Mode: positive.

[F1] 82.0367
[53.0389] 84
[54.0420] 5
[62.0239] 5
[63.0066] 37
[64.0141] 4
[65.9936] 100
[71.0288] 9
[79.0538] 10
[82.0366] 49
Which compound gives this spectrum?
No annotation. RT 1.5 min.

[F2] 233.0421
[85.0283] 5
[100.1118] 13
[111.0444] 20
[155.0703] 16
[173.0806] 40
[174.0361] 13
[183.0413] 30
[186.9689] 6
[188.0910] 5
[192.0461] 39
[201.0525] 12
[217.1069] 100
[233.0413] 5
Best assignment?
The ion is C7H14KO6+. This ion alone may not settle the call. Some main peaks are unassigned, so the spectrum may be mixed. RT 1.5 min.

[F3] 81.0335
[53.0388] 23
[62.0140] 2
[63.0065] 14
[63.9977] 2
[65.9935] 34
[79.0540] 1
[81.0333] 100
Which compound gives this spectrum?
The ion is C5H5O+. May be an in-source fragment. RT 1.5 min.

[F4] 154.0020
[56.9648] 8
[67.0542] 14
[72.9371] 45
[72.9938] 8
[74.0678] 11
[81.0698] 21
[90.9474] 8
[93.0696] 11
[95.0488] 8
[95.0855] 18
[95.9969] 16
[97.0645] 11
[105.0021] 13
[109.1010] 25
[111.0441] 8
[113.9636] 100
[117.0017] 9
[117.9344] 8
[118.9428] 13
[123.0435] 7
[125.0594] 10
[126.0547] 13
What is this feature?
Not annotated. RT 1.7 min.

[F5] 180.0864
[57.0336] 19 (C3H5O+)
[59.0492] 19 (C3H7O+)
[69.0335] 58 (C4H5O+)
[73.0285] 40 (C3H5O2+)
[81.0334] 30 (C5H5O+)
[85.0283] 100 (C4H5O2+)
[89.0594] 35 (C4H9O2+)
[95.9733] 9
[97.0283] 18 (C5H5O2+)
[98.9752] 25
[99.0439] 19 (C5H7O2+)
[103.0388] 10 (C4H7O3+)
[105.0333] 45
[111.9682] 61
[119.0855] 25
[123.0440] 10
[125.0598] 18
[127.0391] 34 (C6H7O3+)
[139.9632] 9
[147.0438] 18
[161.0593] 34
[161.0959] 18
Best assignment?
C6H14NO5+; most likely C6H10O5 as [M+NH4]+. No structure assigned. RT 1.5 min.
Chance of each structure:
- 0.46 1,6-anhydro-b-glucose, OC1C2COC(O2)C(O)C1O as [M+NH4]+
- 0.11 3,6-anhydro-galactose, OC1OC2COC(C1O)C2O as [M+NH4]+
- 0.06 2-amino-6-(hydroxymethyl)oxane-3,4,5-triol, NC1OC(CO)C(O)C(O)C1O as [M+H]+
- 0.37 something else

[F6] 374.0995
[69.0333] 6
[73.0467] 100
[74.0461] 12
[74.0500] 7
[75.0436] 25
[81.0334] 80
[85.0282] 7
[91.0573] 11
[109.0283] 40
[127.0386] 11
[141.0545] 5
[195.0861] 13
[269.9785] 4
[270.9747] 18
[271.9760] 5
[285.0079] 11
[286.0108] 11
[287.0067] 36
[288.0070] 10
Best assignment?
Low-mass fragments fit 141.0545 C7H9O3+, 127.0386 C6H7O3+, 109.0283 C6H5O2+, 85.0282 C4H5O2+, 81.0334 C5H5O+, 75.0436 C3H7O2+, 69.0333 C4H5O+. RT 1.4 min.

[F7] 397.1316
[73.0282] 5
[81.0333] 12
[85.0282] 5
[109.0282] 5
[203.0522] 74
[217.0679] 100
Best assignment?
Precursor loses C6H12O6 to 217.0679. Low-mass fragments fit 109.0282 C6H5O2+, 81.0333 C5H5O+, 73.0282 C3H5O2+. RT 1.4 min.

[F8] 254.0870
[56.9649] 7
[58.0652] 20 (C3H8N+)
[81.0334] 100 (C5H5O+)
[85.0281] 20 (C4H5O2+)
[97.0283] 7 (C5H5O2+)
[109.0283] 46 (C6H5O2+)
[113.0232] 40 (C5H5O3+)
[113.9636] 36
[120.0808] 5
[127.0390] 9 (C6H7O3+)
[136.0760] 7
[141.0548] 9 (C7H9O3+)
[153.0181] 21 (C7H5O4+)
[153.0657] 6
[165.0550] 5
[172.9756] 31
[173.0439] 9 (C7H9O5+)
[190.9861] 21
[194.1175] 6
[197.0558] 30
[205.0708] 6
[219.0863] 37
Identity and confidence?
Ion formula probably C8H16NO8+. RT 1.8 min.

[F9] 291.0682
[69.0333] 18 (C4H5O+)
[73.8789] 3
[79.0542] 7 (C6H7+)
[80.0336] 3
[81.0334] 47 (C5H5O+)
[85.0282] 6 (C4H5O2+)
[91.0537] 4 (C7H7+)
[97.0282] 19 (C5H5O2+)
[109.0281] 7 (C6H5O2+)
[115.0369] 25 (C3H8NaO3+)
[123.0438] 16 (C7H7O2+)
[132.9582] 4
[133.9742] 3
[157.0849] 4
[161.0596] 63
[174.9686] 8
[186.9686] 5
[199.0201] 4 (C6H8NaO6+)
[245.7974] 4
[291.0681] 100 (C9H16NaO9+ precursor)
Which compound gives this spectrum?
Ion formula probably C9H16NaO9+. This ion alone may not settle the call. RT 1.5 min.

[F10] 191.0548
[56.0810] 6
[56.9066] 7
[57.0699] 9 (C4H9+)
[59.0493] 100 (C3H7O+)
[59.9410] 10
[69.0333] 10 (C4H5O+)
[71.0125] 13 (C3H3O2+)
[73.0646] 15 (C4H9O+)
[85.0281] 34 (C4H5O2+)
[95.0123] 6 (C5H3O2+)
[97.0282] 7 (C5H5O2+)
[99.0075] 7 (C4H3O3+)
[99.0435] 10 (C5H7O2+)
[100.0805] 7
[101.0594] 24 (C5H9O2+)
[105.9625] 6
[113.0229] 12 (C5H5O3+)
[129.9946] 7
[158.1280] 25
[160.0750] 60
[162.0582] 15
[166.1396] 6
Which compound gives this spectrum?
C7H11O6+; most likely C7H10O6 as [M+H]+. No structure assigned. RT 1.6 min.

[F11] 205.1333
[58.0654] 80 (C3H8N+)
[149.0233] 7
[160.0756] 100 (C10H10NO+)
[161.0788] 7
[205.1334] 56 (C12H17N2O+ precursor)
Identity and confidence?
[M+H]+ of C12H16N2O; a weak lead is Bufotenine, CN(C)CCc1c[nH]c2ccc(O)cc12 or something close to it. Class: Indoles and derivatives. RT 1.6 min.
Chance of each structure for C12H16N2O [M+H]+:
- 0.17 Bufotenine, CN(C)CCc1c[nH]c2ccc(O)cc12
- 0.04 2-[2-(dimethylamino)ethyl]-1H-indol-4-ol, CN(C)CCc1cc2c(O)cccc2[nH]1
- 0.04 Psilocin, CN(C)CCc1c[nH]c2cccc(O)c12
- 0.75 something else

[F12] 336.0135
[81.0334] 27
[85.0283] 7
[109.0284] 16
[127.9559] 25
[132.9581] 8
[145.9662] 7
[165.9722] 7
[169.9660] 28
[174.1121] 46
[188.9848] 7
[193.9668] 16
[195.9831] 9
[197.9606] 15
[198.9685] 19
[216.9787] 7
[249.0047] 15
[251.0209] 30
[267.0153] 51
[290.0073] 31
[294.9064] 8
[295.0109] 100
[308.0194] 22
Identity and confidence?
Precursor loses CO to 308.0194, CH2O2 to 290.0073. Low-mass fragments fit 109.0284 C6H5O2+, 85.0283 C4H5O2+, 81.0334 C5H5O+. RT 1.5 min.

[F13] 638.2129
[69.0335] 71 (C4H5O+)
[73.0283] 4 (C3H5O2+)
[85.0284] 46 (C4H5O2+)
[97.0284] 100 (C5H5O2+)
[103.0389] 20 (C4H7O3+)
[113.0234] 46 (C5H5O3+)
[115.0387] 19 (C5H7O3+)
[131.0343] 5 (C5H7O4+)
[141.0182] 4 (C6H5O4+)
[149.0445] 58 (C5H9O5+)
[231.0869] 4 (C10H15O6+)
[255.0495] 31 (C11H11O7+)
[472.2550] 4
What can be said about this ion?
C22H40NO20+; most likely C22H36O20 as [M+NH4]+. No structure assigned. Class: Organooxygen compounds. RT 1.7 min.

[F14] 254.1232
[58.0652] 14
[69.0334] 6 (C4H5O+)
[81.0334] 100 (C5H5O+)
[85.0282] 15 (C4H5O2+)
[99.0439] 8 (C5H7O2+)
[109.0284] 54 (C6H5O2+)
[113.0231] 26 (C5H5O3+)
[113.0598] 5 (C6H9O2+)
[113.9636] 7
[120.0805] 5
[127.0387] 19 (C6H7O3+)
[141.0542] 7 (C7H9O3+)
[153.0183] 6
[154.9657] 5
[165.0546] 5 (C9H9O3+)
[172.9758] 18
[190.9858] 10
[197.0552] 33
[201.0399] 5
[205.0708] 7 (C8H13O6+)
[207.1148] 5
[219.0864] 34 (C9H15O6+)
What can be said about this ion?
Ion formula probably C9H20NO7+. RT 1.7 min.
Chance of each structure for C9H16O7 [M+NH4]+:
- 0.11 COC1C(O)C(CO)OC(O)C1OC(C)=O
- 0.10 COC1C(O)C(O)C(O)C(O)C1OC(C)=O
- 0.09 COC1OC(CO)C(OC(C)=O)C(O)C1O
- 0.05 methyl 6-O-acetyl-galactoside, COC1OC(COC(C)=O)C(O)C(O)C1O
- 0.65 something else

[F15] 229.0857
[70.0652] 5
[72.9370] 8
[105.0333] 39 (C7H5O+)
[113.9635] 72
[116.9631] 25
[127.9792] 5
[142.0859] 8
[144.9579] 4
[151.0387] 100 (C8H7O3+)
[152.0421] 5
[167.9740] 10
[183.9688] 10
[229.0856] 68 (C14H13O3+ precursor)
Annotation?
[M+H]+ of C14H12O3; a weak lead is oxybenzone, COc1ccc(C(=O)c2ccccc2)c(O)c1 or something close to it. Class: Benzene and substituted derivatives. RT 1.6 min.
Chance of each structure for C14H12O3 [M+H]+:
- 0.32 oxybenzone, COc1ccc(C(=O)c2ccccc2)c(O)c1
- 0.04 (2-hydroxy-5-methoxyphenyl)-phenylmethanone, COc1ccc(O)c(C(=O)c2ccccc2)c1
- 0.04 (4-hydroxy-3-methoxyphenyl)-phenylmethanone, COc1cc(C(=O)c2ccccc2)ccc1O
- 0.60 something else

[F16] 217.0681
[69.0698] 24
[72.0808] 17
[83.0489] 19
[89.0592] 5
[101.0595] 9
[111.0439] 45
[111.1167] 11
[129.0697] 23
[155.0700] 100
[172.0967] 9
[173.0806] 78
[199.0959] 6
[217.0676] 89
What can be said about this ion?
The ion is C7H14NaO6+. This ion alone may not settle the call. RT 1.6 min.

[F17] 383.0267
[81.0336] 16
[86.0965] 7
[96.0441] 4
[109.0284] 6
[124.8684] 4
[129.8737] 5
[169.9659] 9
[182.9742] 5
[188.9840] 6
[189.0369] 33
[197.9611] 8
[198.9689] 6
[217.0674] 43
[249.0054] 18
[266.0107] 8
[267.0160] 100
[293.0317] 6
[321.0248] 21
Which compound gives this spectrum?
Low-mass fragments fit 109.0284 C6H5O2+, 86.0965 C5H12N+, 81.0336 C5H5O+. RT 1.5 min.

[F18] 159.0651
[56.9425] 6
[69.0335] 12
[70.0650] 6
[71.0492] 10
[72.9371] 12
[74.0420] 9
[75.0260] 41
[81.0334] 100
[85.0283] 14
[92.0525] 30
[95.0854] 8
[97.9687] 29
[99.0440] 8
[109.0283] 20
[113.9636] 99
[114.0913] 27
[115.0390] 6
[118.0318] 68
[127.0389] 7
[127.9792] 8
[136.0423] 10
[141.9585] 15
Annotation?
C7H11O4+; most likely C7H10O4 as [M+H]+. No structure assigned. Some main peaks are unassigned, so the spectrum may be mixed. RT 1.5 min.

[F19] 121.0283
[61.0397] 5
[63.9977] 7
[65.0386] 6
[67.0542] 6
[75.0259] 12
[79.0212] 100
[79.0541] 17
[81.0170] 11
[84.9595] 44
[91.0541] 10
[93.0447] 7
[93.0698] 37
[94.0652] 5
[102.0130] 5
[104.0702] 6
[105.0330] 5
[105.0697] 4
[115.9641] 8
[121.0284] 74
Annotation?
The ion is C7H5O2+. This ion alone may not settle the call. Some main peaks are unassigned, so the spectrum may be mixed. RT 1.5 min.

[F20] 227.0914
[69.0335] 18 (C4H5O+)
[71.0127] 11 (C3H3O2+)
[85.0283] 21 (C4H5O2+)
[86.0600] 12
[93.0699] 10 (C7H9+)
[97.0284] 10 (C5H5O2+)
[99.0075] 13 (C4H3O3+)
[99.0439] 14 (C5H7O2+)
[111.9680] 9
[113.0232] 34 (C5H5O3+)
[121.0645] 8 (C8H9O+)
[135.1164] 11
[137.0591] 9 (C8H9O2+)
[145.0495] 14 (C6H9O4+)
[145.9290] 8
[149.0596] 21 (C9H9O2+)
[149.1324] 10
[153.1272] 9
[163.9400] 12
[167.0701] 100 (C9H11O3+)
[170.0333] 15
[177.0543] 30 (C10H9O3+)
What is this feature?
[M+H]+ of C11H14O5, probably Genipin, COC(=O)C1=COC(O)C2C(CO)=CCC12. RT 1.7 min.
Chance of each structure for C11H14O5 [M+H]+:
- 0.77 Genipin, COC(=O)C1=COC(O)C2C(CO)=CCC12
- 0.23 something else

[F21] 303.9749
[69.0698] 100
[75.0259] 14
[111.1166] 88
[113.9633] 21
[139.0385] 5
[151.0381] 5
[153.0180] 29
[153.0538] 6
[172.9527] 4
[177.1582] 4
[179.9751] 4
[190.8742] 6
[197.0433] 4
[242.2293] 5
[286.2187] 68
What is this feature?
Low-mass fragments fit 69.0698 C5H9+. RT 1.9 min.

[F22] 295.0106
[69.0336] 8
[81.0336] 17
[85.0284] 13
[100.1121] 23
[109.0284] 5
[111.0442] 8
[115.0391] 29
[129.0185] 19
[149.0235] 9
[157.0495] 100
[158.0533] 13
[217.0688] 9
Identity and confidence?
Low-mass fragments fit 157.0495 C7H9O4+, 129.0185 C5H5O4+, 115.0391 C5H7O3+, 111.0442 C6H7O2+, 85.0284 C4H5O2+, 81.0336 C5H5O+, 69.0336 C4H5O+. RT 1.5 min.

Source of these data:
The study covers: Aspergillaceae sp., Meruliaceae sp.
Acquired on: Q Exactive Plus
Extract: 50/50 methanol/water
Material: unwetted wood shavings
Dataset: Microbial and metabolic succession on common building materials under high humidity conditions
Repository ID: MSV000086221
